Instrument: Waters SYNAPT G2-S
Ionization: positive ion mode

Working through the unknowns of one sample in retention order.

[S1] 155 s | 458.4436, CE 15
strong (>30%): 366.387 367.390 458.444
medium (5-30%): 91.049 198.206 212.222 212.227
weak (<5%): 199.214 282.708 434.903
Candidate ion formulas, none certain: C30H56N3+ 0.33. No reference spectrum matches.

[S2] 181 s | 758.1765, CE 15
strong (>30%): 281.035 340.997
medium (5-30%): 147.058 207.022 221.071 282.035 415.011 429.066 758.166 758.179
Candidate ion formulas, none certain: C42H33NO11P+ 0.32. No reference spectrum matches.

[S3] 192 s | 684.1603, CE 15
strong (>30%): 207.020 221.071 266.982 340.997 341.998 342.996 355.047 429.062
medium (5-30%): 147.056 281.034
Candidate ion formulas, none certain: C36H31NO11P+ 0.28. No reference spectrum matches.

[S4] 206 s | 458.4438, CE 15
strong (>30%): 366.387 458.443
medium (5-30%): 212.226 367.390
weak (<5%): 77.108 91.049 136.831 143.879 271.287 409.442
Candidate ion formulas, none certain: C30H56N3+ 0.10. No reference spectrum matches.

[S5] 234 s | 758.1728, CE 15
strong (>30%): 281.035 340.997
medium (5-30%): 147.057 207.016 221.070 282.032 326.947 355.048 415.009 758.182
No confident formula. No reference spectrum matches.

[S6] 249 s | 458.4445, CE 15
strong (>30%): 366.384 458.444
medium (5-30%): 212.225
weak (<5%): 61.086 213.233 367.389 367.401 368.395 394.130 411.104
Candidate ion formulas, none certain: C30H56N3+ 0.13. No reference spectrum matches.

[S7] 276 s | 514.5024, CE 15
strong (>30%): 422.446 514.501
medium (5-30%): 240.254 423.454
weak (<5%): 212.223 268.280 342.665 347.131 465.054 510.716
No confident formula. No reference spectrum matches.

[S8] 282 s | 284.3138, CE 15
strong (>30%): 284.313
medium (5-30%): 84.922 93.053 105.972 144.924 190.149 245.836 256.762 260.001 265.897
No confident formula. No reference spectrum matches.

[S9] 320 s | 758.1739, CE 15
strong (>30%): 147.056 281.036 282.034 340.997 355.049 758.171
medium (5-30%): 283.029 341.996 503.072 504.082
No confident formula. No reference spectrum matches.

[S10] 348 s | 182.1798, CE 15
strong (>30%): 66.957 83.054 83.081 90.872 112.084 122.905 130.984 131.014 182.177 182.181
No confident formula. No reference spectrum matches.

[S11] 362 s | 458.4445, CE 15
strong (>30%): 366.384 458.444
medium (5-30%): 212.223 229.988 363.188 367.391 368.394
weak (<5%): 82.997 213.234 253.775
Candidate ion formulas, none certain: C30H56N3+ 0.28. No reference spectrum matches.

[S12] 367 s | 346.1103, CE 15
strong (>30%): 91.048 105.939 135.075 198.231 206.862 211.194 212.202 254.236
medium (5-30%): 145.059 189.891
Low-mass fragments fit 145.059 C5H9N2O3+. No confident formula. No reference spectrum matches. The spectrum may be mixed.

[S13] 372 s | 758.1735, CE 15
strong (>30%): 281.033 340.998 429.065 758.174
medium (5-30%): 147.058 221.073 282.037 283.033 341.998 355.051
No confident formula. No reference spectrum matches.

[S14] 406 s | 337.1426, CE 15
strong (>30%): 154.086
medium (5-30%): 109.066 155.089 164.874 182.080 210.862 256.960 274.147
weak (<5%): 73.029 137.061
Candidate ion formulas, none certain: C13H25N2O6S+ 0.13. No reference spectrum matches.

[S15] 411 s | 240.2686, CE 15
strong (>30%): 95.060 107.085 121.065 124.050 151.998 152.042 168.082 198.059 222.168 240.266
Ion formula C16H34N+; adduct and structure open. Possibly formed in the source. Some main peaks are unassigned, so the spectrum may be mixed.

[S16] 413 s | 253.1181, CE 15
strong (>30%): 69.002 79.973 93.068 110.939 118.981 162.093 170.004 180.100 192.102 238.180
No confident formula. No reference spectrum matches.

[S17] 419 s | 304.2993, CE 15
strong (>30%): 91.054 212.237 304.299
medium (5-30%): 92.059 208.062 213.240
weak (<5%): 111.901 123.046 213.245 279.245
[M]+ of C21H38N; probably Benzododecinium, CCCCCCCCCCCC[N+](C)(C)Cc1ccccc1 or a near isomer. Likely class: Benzene and substituted derivatives. This scan alone may not settle the call. (p = 0.90).
Candidates for C21H38N [M]+, with the chance of each: Benzododecinium, CCCCCCCCCCCC[N+](C)(C)Cc1ccccc1 (0.90) | something else (0.10)

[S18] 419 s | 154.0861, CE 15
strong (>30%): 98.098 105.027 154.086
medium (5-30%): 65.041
Tentative composition C8H12NO2+. (p = 0.75)

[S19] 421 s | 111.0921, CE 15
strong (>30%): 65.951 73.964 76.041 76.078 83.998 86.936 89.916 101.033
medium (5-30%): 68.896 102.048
No confident formula. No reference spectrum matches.

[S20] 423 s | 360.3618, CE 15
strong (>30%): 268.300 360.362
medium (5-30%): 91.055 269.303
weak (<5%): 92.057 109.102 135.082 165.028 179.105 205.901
[M]+ of C25H46N; probably Cetalkonium, CCCCCCCCCCCCCCCC[N+](C)(C)Cc1ccccc1 or a near isomer. This scan alone may not settle the call. (p = 0.77).
Candidates for C25H46N [M]+, with the chance of each: Cetalkonium, CCCCCCCCCCCCCCCC[N+](C)(C)Cc1ccccc1 (0.77) | something else (0.23)

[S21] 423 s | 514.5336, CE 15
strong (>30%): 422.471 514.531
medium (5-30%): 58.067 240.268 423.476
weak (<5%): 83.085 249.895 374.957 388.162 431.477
Tentative composition C36H68N+. (p = 0.55).
Candidates for C36H68N [M]+, with the chance of each: benzyl-methyl-di(tetradecyl)azanium, CCCCCCCCCCCCCC[N+](C)(CCCCCCCCCCCCCC)Cc1ccccc1 (0.29) | something else (0.71)

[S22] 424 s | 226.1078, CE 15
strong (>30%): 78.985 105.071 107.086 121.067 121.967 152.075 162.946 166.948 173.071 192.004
Low-mass fragments fit 107.086 C8H11+. No confident formula. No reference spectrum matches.

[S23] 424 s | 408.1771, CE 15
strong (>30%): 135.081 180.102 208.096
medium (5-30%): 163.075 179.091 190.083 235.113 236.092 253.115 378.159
Candidate ion formulas, none certain: C19H26N3O7+ 0.12. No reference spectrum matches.

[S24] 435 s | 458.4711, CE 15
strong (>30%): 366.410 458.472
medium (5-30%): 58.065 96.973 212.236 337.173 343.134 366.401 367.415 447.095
Main product ions: 366.410 C25H52N+, 212.236 C14H30N+. Likely formula C32H60N ([M]+, ion C32H60N+).

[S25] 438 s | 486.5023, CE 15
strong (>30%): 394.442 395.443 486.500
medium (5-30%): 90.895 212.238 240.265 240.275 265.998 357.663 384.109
Fragments: 394.442 C27H56N+, 240.265 C16H34N+, 212.238 C14H30N+. Tentative composition C34H64N+. (p = 0.54)

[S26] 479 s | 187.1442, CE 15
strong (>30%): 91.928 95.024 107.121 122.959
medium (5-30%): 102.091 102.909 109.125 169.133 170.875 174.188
Mass differences fit H2O to 169.133. No confident formula. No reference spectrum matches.

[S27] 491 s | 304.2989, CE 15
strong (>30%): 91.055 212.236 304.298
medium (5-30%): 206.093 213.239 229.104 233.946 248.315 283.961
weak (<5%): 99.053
Assigned ions: 212.236 C14H30N+, 91.055 C7H7+. [M]+ of C21H38N; a weak lead is Benzododecinium, CCCCCCCCCCCC[N+](C)(C)Cc1ccccc1 or something close to it. Likely class: Benzene and substituted derivatives. (p = 0.62).
Candidates for C21H38N [M]+, with the chance of each: Benzododecinium, CCCCCCCCCCCC[N+](C)(C)Cc1ccccc1 (0.62) | benzyl-butyl-methyl-nonylazanium, CCCCCCCCC[N+](C)(CCCC)Cc1ccccc1 (0.05) | something else (0.33)

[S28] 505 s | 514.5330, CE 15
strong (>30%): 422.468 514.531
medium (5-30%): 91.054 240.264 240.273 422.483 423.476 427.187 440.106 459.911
Tentative composition C36H68N+.

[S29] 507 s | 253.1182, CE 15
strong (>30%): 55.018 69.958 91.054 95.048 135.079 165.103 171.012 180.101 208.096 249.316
Mass differences fit CH3NO to 208.096. Low-mass fragments fit 55.018 C3H3O+. Candidate ion formulas, none certain: C12H17N2O4+ 0.25. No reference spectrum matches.

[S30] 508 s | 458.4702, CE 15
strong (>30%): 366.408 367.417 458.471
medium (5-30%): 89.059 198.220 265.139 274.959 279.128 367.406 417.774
Assigned ions: 366.408 C25H52N+, 198.220 C13H28N+. Likely formula C32H60N ([M]+, ion C32H60N+).

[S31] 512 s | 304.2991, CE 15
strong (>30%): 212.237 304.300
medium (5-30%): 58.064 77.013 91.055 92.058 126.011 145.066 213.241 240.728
[M]+ of C21H38N; a weak lead is Benzododecinium, CCCCCCCCCCCC[N+](C)(C)Cc1ccccc1 or something close to it. Likely class: Benzene and substituted derivatives. (p = 0.62).
Candidates for C21H38N [M]+, with the chance of each: Benzododecinium, CCCCCCCCCCCC[N+](C)(C)Cc1ccccc1 (0.62) | benzyl-decyl-diethylazanium, CCCCCCCCCC[N+](CC)(CC)Cc1ccccc1 (0.06) | benzyl-(2,4-diethyloctyl)-dimethylazanium, CCCCC(CC)CC(CC)C[N+](C)(C)Cc1ccccc1 (0.03) | something else (0.29)

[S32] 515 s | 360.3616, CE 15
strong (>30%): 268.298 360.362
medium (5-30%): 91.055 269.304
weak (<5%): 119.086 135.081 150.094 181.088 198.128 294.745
Main product ions: 268.298 C18H38N+, 119.086 C9H11+, 91.055 C7H7+. [M]+ of C25H46N; a weak lead is Cetalkonium, CCCCCCCCCCCCCCCC[N+](C)(C)Cc1ccccc1 or something close to it. Likely class: Benzene and substituted derivatives. (p = 0.62).
Candidates, with the chance of each: Cetalkonium, CCCCCCCCCCCCCCCC[N+](C)(C)Cc1ccccc1 as [M]+ (0.62) | N-benzyloctadecan-1-amine, CCCCCCCCCCCCCCCCCCNCc1ccccc1 as [M+H]+ (0.03) | something else (0.35)

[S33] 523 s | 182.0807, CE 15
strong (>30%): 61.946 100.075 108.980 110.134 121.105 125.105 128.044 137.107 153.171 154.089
Tentative composition C9H12NO3+. Some main peaks are unassigned, so the spectrum may be mixed.

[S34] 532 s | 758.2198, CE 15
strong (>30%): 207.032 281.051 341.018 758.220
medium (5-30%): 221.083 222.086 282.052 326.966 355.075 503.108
Likely siloxane background ion. This scan alone may not settle the call. (p = 0.93)
